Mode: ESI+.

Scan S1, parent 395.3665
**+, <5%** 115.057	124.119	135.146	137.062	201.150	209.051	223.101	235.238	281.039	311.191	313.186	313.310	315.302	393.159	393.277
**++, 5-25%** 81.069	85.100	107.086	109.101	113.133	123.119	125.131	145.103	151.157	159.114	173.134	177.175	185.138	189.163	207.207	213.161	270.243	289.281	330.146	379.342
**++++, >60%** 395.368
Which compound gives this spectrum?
Low-mass fragments fit 125.131 C9H17+, 113.133 C8H17+, 85.100 C6H13+. No confident formula. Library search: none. RT = 430 s

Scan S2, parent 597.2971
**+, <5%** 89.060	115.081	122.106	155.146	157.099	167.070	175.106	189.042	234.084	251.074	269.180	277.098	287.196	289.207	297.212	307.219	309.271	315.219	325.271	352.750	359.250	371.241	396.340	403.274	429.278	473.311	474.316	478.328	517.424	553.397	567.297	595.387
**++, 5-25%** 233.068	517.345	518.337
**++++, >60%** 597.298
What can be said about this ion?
Precursor loses SO3 to 517.345. Low-mass fragments fit 89.060 C4H9O2+. No confident formula. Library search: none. RT = 432 s

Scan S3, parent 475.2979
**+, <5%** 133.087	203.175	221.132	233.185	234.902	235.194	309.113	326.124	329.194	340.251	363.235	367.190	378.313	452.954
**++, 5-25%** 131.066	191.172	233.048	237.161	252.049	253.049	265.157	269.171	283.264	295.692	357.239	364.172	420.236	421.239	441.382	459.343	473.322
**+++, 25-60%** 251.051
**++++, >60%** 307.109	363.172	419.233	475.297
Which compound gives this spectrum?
Likely formula C28H43O4P ([M+H]+, ion C28H44O4P+). Class: Organic phosphoric acids and derivatives. RT = 442 s.
Candidates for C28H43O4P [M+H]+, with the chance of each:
bis(2,4-ditert-butylphenyl) hydrogen phosphate, CC(C)(C)c1ccc(OP(=O)(O)Oc2ccc(C(C)(C)C)cc2C(C)(C)C)c(C(C)(C)C)c1, p=0.30
bis(2,6-ditert-butylphenyl) hydrogen phosphate, CC(C)(C)c1cccc(C(C)(C)C)c1OP(=O)(O)Oc1c(C(C)(C)C)cccc1C(C)(C)C, p=0.07
CC(C)(C)CC(C)(C)c1ccc(OP(=O)(O)Oc2ccc(C(C)(C)CC(C)(C)C)cc2)cc1, p=0.04
bis(3,5-ditert-butylphenyl) hydrogen phosphate, CC(C)(C)c1cc(OP(=O)(O)Oc2cc(C(C)(C)C)cc(C(C)(C)C)c2)cc(C(C)(C)C)c1, p=0.03
none of these, p=0.56
Assigned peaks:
475.297 = precursor
419.233 = C24H36O4P+ (loss of C4H8)
363.172 = C20H28O4P+ (loss of C8H16)
307.109 = C16H20O4P+ (loss of C12H24)
237.161 = C11H26O3P+

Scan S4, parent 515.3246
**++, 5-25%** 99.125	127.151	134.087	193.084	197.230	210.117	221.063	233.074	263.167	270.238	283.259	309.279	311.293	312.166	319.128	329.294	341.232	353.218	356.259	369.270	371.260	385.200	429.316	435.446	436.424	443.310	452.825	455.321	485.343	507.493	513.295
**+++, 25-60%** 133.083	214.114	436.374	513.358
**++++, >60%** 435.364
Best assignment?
Composition C24H51O9S+; not identified further. This scan alone may not settle the call. Some main peaks are unassigned, so the spectrum may be mixed. RT = 430 s

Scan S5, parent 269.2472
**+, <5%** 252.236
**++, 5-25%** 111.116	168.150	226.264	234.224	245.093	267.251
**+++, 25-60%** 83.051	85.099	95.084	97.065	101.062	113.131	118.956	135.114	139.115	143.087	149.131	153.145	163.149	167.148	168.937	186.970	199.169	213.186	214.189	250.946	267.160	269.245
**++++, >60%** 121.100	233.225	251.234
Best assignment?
Best ion formula, uncertain: C17H33O2+. RT = 450 s

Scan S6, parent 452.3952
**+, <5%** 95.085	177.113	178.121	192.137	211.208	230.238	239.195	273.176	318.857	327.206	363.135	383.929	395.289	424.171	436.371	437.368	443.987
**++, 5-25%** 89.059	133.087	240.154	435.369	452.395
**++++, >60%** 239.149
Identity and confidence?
Tentatively CCCCCCCCCCCCCCOCCOCCOCCOCCOCCO or a related isomer (C24H50O6, [M+NH4]+). Class: Organooxygen compounds. RT = 436 s.
Candidates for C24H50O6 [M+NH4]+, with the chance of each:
CCCCCCCCCCCCCCOCCOCCOCCOCCOCCO, p=0.43
CCCCCCCCCCCCC(C)OCCOCCOCCOCCOCCO (in silico), p=0.05
none of these, p=0.52
Assigned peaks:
452.395 = precursor
435.369 = C24H51O6+ (loss of NH3)
239.149 = C10H23O6+

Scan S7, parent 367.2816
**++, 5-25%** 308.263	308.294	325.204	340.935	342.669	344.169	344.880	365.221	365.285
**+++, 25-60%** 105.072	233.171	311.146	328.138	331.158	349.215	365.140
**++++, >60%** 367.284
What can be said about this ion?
Best ion formula, uncertain: C20H40NaO4+. This ion alone may not settle the call. Some main peaks are unassigned, so the spectrum may be mixed. RT = 449 s

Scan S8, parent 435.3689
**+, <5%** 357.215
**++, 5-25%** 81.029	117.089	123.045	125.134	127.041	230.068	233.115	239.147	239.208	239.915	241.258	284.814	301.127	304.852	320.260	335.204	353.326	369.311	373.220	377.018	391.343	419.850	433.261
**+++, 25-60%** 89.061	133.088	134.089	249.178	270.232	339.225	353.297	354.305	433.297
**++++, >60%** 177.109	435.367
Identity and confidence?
Best ion formula, uncertain: C24H51O6+. This scan alone may not settle the call. Some main peaks are unassigned, so the spectrum may be mixed. RT = 442 s

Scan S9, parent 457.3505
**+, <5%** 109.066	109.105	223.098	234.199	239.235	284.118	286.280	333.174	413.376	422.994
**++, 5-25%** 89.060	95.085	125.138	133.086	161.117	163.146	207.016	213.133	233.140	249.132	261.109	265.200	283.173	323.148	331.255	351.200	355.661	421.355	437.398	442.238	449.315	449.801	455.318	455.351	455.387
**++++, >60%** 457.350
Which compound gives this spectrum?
Best ion formula, uncertain: C26H49O6+. This scan alone may not settle the call. RT = 429 s

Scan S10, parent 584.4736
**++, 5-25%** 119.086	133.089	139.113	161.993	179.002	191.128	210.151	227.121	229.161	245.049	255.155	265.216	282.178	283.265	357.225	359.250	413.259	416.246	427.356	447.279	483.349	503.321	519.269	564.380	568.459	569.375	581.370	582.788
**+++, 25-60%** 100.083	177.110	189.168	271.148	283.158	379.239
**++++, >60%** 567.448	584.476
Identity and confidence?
Composition C30H66NO9+; not identified further. This scan alone may not settle the call. RT = 439 s

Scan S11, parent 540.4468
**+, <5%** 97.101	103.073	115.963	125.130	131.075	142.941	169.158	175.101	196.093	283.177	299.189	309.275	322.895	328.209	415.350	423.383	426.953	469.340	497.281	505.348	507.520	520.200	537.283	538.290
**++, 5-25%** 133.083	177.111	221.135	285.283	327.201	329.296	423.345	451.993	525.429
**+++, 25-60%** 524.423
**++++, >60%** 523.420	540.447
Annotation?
Tentatively CCCCCCCCCCCCCCOCCOCCOCCOCCOCCOCCOCCO or a related isomer (C28H58O8, [M+NH4]+). RT = 439 s.
Candidates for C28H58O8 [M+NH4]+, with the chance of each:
CCCCCCCCCCCCCCOCCOCCOCCOCCOCCOCCOCCO, p=0.59
none of these, p=0.41
Assigned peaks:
540.447 = precursor
523.420 = C28H59O8+ (loss of NH3)
423.345 = C26H47O4+ (loss of C2H15NO4)
327.201 = C14H31O8+
283.177 = C12H27O7+

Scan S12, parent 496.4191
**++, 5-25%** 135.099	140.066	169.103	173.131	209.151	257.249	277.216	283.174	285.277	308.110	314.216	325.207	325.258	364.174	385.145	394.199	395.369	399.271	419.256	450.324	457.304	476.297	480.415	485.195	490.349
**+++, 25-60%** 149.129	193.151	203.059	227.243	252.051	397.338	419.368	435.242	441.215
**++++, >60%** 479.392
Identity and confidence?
Best ion formula, uncertain: C26H58NO7+. This scan alone may not settle the call. Some main peaks are unassigned, so the spectrum may be mixed. RT = 442 s

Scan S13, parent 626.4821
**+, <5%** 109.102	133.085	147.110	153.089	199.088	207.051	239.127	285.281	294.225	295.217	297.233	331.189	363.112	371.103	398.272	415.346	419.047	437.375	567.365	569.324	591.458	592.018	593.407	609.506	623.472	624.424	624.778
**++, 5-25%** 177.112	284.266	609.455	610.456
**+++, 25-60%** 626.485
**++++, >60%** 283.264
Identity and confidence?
Likely CCCCCCCCCCCCCCCC(=O)OCCOCCOCCOCCOCCOCCOCCOCCO or a close isomer (C32H64O10, [M+NH4]+). RT = 454 s.
Candidates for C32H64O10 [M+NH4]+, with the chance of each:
CCCCCCCCCCCCCCCC(=O)OCCOCCOCCOCCOCCOCCOCCOCCO, p=0.70
none of these, p=0.30
Assigned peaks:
626.485 = precursor
610.456 = C31H64NO10+ (loss of CH4)
609.455 = C32H65O10+ (loss of NH3)
283.264 = C18H35O2+
177.112 = C8H17O4+

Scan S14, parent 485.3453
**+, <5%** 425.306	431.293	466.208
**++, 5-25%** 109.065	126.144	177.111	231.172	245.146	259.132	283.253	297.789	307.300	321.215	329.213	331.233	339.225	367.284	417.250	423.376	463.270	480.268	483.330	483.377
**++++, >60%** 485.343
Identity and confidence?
Composition C25H50NaO7+; not identified further. This ion alone may not settle the call. RT = 441 s

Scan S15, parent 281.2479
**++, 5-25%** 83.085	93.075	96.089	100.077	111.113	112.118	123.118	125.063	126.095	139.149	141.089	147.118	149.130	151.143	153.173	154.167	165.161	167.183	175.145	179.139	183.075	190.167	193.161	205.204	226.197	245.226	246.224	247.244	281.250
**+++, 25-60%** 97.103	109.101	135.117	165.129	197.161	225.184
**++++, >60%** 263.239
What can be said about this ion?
Composition C18H33O2+; not identified further. RT = 440 s

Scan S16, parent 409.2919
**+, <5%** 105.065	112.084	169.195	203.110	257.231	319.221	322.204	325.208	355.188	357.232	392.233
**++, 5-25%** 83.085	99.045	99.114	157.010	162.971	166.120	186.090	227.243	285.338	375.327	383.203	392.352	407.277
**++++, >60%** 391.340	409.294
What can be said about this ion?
Low-mass fragments fit 169.195 C12H25+, 83.085 C6H11+. No confident formula. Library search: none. RT = 440 s

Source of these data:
Species: Homo sapiens
MS platform: maXis
Material: facial skin swab
Extract: ethanol-water 1:1
Clinical group: healthy
Method: C18 reverse phase, ESI positive, maXis
Project: Shiseido skin samples
